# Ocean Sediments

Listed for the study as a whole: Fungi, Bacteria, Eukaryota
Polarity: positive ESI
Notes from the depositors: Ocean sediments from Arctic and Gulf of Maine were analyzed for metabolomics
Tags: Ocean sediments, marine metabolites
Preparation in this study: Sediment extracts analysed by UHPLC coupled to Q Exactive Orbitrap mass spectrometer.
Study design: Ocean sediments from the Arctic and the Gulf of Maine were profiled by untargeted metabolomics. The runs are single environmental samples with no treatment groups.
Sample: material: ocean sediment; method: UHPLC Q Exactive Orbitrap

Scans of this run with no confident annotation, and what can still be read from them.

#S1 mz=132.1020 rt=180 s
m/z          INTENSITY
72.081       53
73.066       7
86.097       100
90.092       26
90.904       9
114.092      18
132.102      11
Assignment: Tentatively Leucine, CC(C)CC(N)C(=O)O or a related isomer (C6H13NO2, [M+H]+). Confidence 0.50.
Peak formulas, by exact mass: 132.102 = C6H14NO2+ precursor; 114.092 = C6H12NO+ (loss of H2O); 90.092 = C4H12NO+ (loss of C2H2O); 86.097 = C5H12N+ (loss of CH2O2); 73.066 = C4H9O+ (loss of C2H5NO); 72.081 = C4H10N+ (loss of C2H4O2)
Candidates for C6H13NO2 [M+H]+, with the chance of each: Leucine, CC(C)CC(N)C(=O)O: 0.25; Isoleucine, CCC(C)C(N)C(=O)O: 0.09; something else: 0.66

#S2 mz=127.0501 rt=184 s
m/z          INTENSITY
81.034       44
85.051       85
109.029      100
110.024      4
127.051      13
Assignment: C5H7N2O2+; most likely C5H6N2O2 as [M+H]+. No structure assigned.

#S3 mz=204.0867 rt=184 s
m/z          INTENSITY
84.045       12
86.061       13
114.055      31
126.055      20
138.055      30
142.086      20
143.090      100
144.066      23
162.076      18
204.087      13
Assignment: Ion formula C8H14NO5+; adduct and structure open. Confidence 1.00.
Peak formulas, by exact mass: 204.087 = C8H14NO5+ precursor; 162.076 = C6H12NO4+ (loss of C2H2O); 144.066 = C6H10NO3+ (loss of C2H4O2); 142.086 = C7H12NO2+ (loss of CH2O3); 138.055 = C7H8NO2+ (loss of CH6O3); 126.055 = C6H8NO2+ (loss of C2H6O3); 114.055 = C5H8NO2+ (loss of C3H6O3); 86.061 = C4H8NO+ (loss of C4H6O4); 84.045 = C4H6NO+ (loss of C4H8O4)

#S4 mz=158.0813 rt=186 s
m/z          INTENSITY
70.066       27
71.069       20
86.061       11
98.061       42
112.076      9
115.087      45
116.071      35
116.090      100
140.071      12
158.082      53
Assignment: C7H12NO3+; most likely C7H11NO3 as [M+H]+. No structure assigned.

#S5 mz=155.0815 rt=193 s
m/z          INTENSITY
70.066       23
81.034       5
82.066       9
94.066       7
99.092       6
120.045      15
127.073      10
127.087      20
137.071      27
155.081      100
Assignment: C7H11N2O2+; most likely C7H10N2O2 as [M+H]+. No structure assigned. Confidence 0.78.
Peak formulas, by exact mass: 155.081 = C7H11N2O2+ precursor; 137.071 = C7H9N2O+ (loss of H2O); 127.087 = C6H11N2O+ (loss of CO); 120.045 = C7H6NO+ (loss of H2O + NH3); 99.092 = C5H11N2+ (loss of C2O2); 94.066 = C6H8N+ (loss of CH3NO2); 82.066 = C5H8N+ (loss of C2H3NO2); 81.034 = C5H5O+ (loss of C2H6N2O); 70.066 = C4H8N+ (loss of C3H3NO2)

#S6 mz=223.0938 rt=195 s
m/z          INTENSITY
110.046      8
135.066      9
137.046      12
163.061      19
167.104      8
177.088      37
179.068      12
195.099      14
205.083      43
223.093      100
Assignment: Tentative composition C8H11N6O2+. The call may need more than this one scan. Confidence 0.67.
Peak formulas, by exact mass: 223.093 = C8H11N6O2+ precursor; 205.083 = C8H9N6O+ (loss of H2O); 195.099 = C7H11N6O+ (loss of CO); 179.068 = C6H7N6O+ (loss of C2H4O); 177.088 = C7H9N6+ (loss of CH2O2); 167.104 = C6H11N6+ (loss of C2O2); 163.061 = C7H7N4O+ (loss of CH4N2O); 137.046 = C5H5N4O+ (loss of C3H6N2O); 135.066 = C6H7N4+ (loss of C2H4N2O2)

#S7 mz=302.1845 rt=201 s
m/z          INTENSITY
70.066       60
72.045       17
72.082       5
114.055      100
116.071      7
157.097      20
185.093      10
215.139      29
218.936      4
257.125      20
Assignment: By mass alone: 157.097 C7H13N2O2+, 116.071 C5H10NO2+, 114.055 C5H8NO2+.

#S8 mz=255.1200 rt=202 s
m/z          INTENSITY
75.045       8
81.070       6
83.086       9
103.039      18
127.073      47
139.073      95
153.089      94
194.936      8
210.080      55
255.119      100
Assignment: Tentative composition C9H15N6O3+. Confidence 0.51.
Peak formulas, by exact mass: 255.119 = C9H15N6O3+ precursor; 103.039 = C4H7O3+ (loss of C5H8N6); 75.045 = C3H7O2+ (loss of C6H8N6O)

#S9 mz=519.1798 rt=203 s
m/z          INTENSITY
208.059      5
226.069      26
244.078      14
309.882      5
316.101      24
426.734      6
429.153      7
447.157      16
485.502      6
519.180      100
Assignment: [M+Na]+ of C19H32N2O13, probably (NAG)(NAM)-None, CC(=O)NC1C(OC2C(CO)OC(O)C(NC(C)=O)C2OC(C)C(=O)O)OC(CO)C(O)C1O. Confidence 0.72.
Peak formulas, by exact mass: 519.180 = C19H32N2NaO13+ precursor; 316.101 = C11H19NNaO8+; 226.069 = C8H13NNaO5+; 208.059 = C8H11NNaO4+
Candidates for C19H32N2O13 [M+Na]+, with the chance of each: (NAG)(NAM)-None, CC(=O)NC1C(OC2C(CO)OC(O)C(NC(C)=O)C2OC(C)C(=O)O)OC(CO)C(O)C1O: 0.72; CC(=O)NC(C=O)C(OC(C)C(=O)O)C(OC1OC(CO)C(O)C(O)C1NC(C)=O)C(O)CO: 0.10; beta-MurNAc-(1->4)-GlcpNAc, CC(=O)NC1C(O)OC(CO)C(OC2OC(CO)C(O)C(OC(C)C(=O)O)C2NC(C)=O)C1O: 0.03; something else: 0.15

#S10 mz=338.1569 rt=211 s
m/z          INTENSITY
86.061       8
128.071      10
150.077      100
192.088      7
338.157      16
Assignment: C13H20N7O4+; most likely C13H19N7O4 as [M+H]+. No structure assigned. Class: Purine nucleosides. Confidence 0.82.
Peak formulas, by exact mass: 338.157 = C13H20N7O4+ precursor; 192.088 = C8H10N5O+ (loss of C5H10N2O3); 150.077 = C6H8N5+ (loss of C7H12N2O4); 128.071 = C6H10NO2+; 86.061 = C4H8NO+

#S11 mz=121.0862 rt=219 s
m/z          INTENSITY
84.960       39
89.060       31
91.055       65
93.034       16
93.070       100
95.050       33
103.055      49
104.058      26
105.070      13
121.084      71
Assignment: Tentative composition C5H13O3+. The call may need more than this one scan.

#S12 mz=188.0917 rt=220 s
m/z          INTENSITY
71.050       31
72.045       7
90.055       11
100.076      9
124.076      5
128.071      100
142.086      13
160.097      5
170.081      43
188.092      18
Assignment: C8H14NO4+; most likely C8H13NO4 as [M+H]+. No structure assigned. Confidence 0.74.
Peak formulas, by exact mass: 188.092 = C8H14NO4+ precursor; 170.081 = C8H12NO3+ (loss of H2O); 160.097 = C7H14NO3+ (loss of CO); 142.086 = C7H12NO2+ (loss of CH2O2); 128.071 = C6H10NO2+ (loss of C2H4O2); 124.076 = C7H10NO+ (loss of CH2O2 + H2O); 100.076 = C5H10NO+ (loss of C3H4O3); 90.055 = C3H8NO2+ (loss of C5H6O2); 72.045 = C3H6NO+ (loss of C5H8O3); 71.050 = C4H7O+ (loss of C4H7NO3)

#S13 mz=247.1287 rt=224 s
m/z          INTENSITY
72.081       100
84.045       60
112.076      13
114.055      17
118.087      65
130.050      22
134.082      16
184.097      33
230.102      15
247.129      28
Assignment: Tentatively gamma-glutamylvaline, CC(C)C(NC(=O)CCC(N)C(=O)O)C(=O)O (C10H18N2O5, [M+H]+). Confidence 0.68.
Peak formulas, by exact mass: 247.129 = C10H19N2O5+ precursor; 230.102 = C10H16NO5+ (loss of NH3); 184.097 = C9H14NO3+ (loss of CH5NO2); 134.082 = C5H12NO3+ (loss of C5H7NO2); 130.050 = C5H8NO3+ (loss of C5H11NO2); 118.087 = C5H12NO2+ (loss of C5H7NO3); 114.055 = C5H8NO2+ (loss of C5H11NO3); 112.076 = C6H10NO+ (loss of C4H9NO4); 84.045 = C4H6NO+ (loss of C6H13NO4); 72.081 = C4H10N+ (loss of C6H9NO5)
Candidates for C10H18N2O5 [M+H]+, with the chance of each: gamma-glutamylvaline, CC(C)C(NC(=O)CCC(N)C(=O)O)C(=O)O: 0.68; 2-amino-5-[[(1S)-1-carboxybutyl]amino]-5-oxopentanoic acid, CCCC(NC(=O)CCC(N)C(=O)O)C(=O)O: 0.04; something else: 0.28

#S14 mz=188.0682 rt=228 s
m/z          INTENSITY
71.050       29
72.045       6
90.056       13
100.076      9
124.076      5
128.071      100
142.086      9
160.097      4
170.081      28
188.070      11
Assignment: By mass alone: 124.076 C7H10NO+, 100.076 C5H10NO+, 90.056 C3H8NO2+, 72.045 C3H6NO+.

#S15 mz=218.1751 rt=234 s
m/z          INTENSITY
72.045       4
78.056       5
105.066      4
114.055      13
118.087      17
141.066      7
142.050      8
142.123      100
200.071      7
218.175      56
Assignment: C11H24NO3+; most likely C11H23NO3 as [M+H]+. No structure assigned. Confidence 0.76.
Peak formulas, by exact mass: 218.175 = C11H24NO3+ precursor; 142.123 = C8H16NO+ (loss of C3H8O2); 118.087 = C5H12NO2+ (loss of C6H12O); 114.055 = C5H8NO2+ (loss of C6H16O); 78.056 = C2H8NO2+ (loss of C9H16O); 72.045 = C3H6NO+ (loss of C8H18O2)
